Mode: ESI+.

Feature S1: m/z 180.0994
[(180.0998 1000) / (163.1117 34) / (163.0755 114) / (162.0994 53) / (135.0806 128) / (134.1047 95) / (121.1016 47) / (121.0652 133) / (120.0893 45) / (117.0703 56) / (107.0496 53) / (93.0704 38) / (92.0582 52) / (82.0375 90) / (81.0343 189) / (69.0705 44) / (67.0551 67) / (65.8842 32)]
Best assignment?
Ion formula C8H15NNaO2+; adduct and structure open. Another ion of the same compound would help confirm this. Energy setting: 30.

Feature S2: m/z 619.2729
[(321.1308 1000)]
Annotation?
Tentative composition C30H44NaO12+. Energy setting: 30.

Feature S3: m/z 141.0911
[(141.0912 47) "C8H13O2+ precursor" / (97.0654 78) "C6H9O+" / (95.0861 1000) "C7H11+" / (93.0705 133) "C7H9+" / (81.0706 88) "C6H9+" / (79.0550 41) "C6H7+" / (69.0706 208) "C5H9+" / (67.0550 646) "C5H7+" / (57.0343 62) "C3H5O+" / (55.0550 99) "C4H7+"]
Best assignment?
Ion C8H13O2+, likely [M+H]+ of C8H12O2; structure open. Energy setting: 30.

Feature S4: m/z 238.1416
[(238.1414 1000) "C11H21NNaO3+ precursor" / (221.1536 12) / (221.1170 13) / (203.1068 8) / (193.1230 10) / (175.1120 16) / (147.1167 12) "C11H15+" / (144.9089 7) / (133.1012 8) "C10H13+" / (119.0857 13) "C9H11+" / (110.0764 7) / (109.1015 10) "C8H13+" / (109.0286 7) "C6H5O2+" / (97.0650 9) "C6H9O+" / (95.0860 12) "C7H11+" / (89.0603 13) / (81.0704 11) "C6H9+" / (69.0706 7) "C5H9+"]
What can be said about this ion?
Ion C11H21NNaO3+, likely [M+Na]+ of C11H21NO3; structure open. Another ion of the same compound would help confirm this. Energy setting: 30.

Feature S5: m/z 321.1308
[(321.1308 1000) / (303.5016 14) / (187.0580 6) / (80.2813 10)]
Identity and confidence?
Ion formula C15H22NaO6+; adduct and structure open. Another ion of the same compound would help confirm this. Energy setting: 30.

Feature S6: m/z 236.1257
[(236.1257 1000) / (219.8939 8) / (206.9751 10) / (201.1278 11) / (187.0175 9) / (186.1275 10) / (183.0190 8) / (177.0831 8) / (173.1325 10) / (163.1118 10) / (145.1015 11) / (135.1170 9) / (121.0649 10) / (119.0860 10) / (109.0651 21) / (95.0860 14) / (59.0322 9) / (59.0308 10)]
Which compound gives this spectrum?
Ion formula C11H19NNaO3+; adduct and structure open. Another ion of the same compound would help confirm this. Energy setting: 30.

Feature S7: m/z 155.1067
[(109.1016 262) "C8H13+" / (95.0861 37) / (91.0549 41) "C7H7+" / (83.0862 60) "C6H11+" / (81.0706 144) "C6H9+" / (71.0499 37) / (67.0550 1000) "C5H7+" / (59.0499 50) "C3H7O+" / (55.0550 147) "C4H7+"]
What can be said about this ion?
Ion C9H15O2+, likely [M+H]+ of C9H14O2; structure open. Energy setting: 30.

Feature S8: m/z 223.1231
[(223.1231 1000) "C15H15N2+ precursor" / (208.1000 15) "C14H12N2+•" / (177.1277 8) / (130.0654 38) "C9H8N+" / (121.1014 9) / (120.0811 31) "C8H10N+" / (118.0654 22) "C8H8N+" / (109.1015 6) / (109.0653 18) / (107.0860 7) "C8H11+" / (106.0656 97) "C7H8N+" / (95.0862 10) "C7H11+" / (95.0497 10) / (93.0706 9) "C7H9+" / (85.0290 7) / (81.0706 14) "C6H9+" / (79.0550 10) "C6H7+" / (67.0550 9) "C5H7+"]
Annotation?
Ion C15H15N2+, likely [M+H]+ of C15H14N2; structure open. Energy setting: 30.
